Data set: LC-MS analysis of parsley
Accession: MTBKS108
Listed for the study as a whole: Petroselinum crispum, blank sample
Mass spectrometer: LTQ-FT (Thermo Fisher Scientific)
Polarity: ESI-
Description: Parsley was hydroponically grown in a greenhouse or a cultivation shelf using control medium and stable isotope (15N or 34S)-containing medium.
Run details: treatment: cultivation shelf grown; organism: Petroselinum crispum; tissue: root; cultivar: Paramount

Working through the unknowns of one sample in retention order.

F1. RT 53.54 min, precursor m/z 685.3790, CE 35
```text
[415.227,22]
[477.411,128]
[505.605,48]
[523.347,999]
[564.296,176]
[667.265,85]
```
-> Tentative formulas, best first: C35H57O13-, score 0.67. If right, neutral C35H58O13, [M-H]-. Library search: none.

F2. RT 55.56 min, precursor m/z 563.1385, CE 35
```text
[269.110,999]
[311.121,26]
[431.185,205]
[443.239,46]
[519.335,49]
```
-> Tentative composition C26H27O14-. This ion alone may not settle the call. Some main peaks are unassigned, so the spectrum may be mixed. The spectrum may be mixed.

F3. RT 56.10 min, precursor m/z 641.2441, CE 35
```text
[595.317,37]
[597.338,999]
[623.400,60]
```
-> Tentative composition C30H41O15-. Some main peaks are unassigned, so the spectrum may be mixed.

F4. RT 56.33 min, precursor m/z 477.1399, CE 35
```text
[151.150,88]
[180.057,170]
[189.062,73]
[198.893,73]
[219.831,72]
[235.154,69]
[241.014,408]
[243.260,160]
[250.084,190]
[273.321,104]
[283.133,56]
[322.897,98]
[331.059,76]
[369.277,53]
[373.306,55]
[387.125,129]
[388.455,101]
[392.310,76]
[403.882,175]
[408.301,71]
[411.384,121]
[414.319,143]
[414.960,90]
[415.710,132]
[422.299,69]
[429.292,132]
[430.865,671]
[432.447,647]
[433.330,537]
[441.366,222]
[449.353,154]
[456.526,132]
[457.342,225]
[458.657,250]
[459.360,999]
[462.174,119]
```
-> Tentative composition C23H25O11-. Some main peaks are unassigned, so the spectrum may be mixed.

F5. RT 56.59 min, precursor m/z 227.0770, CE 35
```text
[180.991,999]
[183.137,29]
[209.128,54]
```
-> Ion formula C7H15O8-; adduct and structure open. This ion alone may not settle the call. Some main peaks are unassigned, so the spectrum may be mixed.

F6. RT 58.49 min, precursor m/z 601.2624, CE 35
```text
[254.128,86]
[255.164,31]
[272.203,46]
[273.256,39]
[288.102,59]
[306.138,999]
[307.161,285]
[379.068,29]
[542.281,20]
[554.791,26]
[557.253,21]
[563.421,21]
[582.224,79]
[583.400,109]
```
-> No formula scored well. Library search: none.

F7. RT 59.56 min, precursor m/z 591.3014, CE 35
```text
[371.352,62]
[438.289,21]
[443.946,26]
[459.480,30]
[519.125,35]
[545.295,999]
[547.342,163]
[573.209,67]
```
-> Tentative composition C28H47O13-. Confidence 0.62.
Assigned peaks: 545.295 C27H45O11- (CH2O2 lost)

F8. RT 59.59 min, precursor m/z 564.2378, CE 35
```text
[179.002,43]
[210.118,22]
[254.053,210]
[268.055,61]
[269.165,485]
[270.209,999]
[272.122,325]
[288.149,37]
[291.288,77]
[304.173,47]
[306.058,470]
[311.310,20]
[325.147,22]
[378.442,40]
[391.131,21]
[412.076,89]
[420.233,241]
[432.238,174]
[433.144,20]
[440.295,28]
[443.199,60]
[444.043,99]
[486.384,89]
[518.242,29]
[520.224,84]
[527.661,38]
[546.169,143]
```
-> Tentative formulas, best first: C27H38N3O8S-, score 0.14. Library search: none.
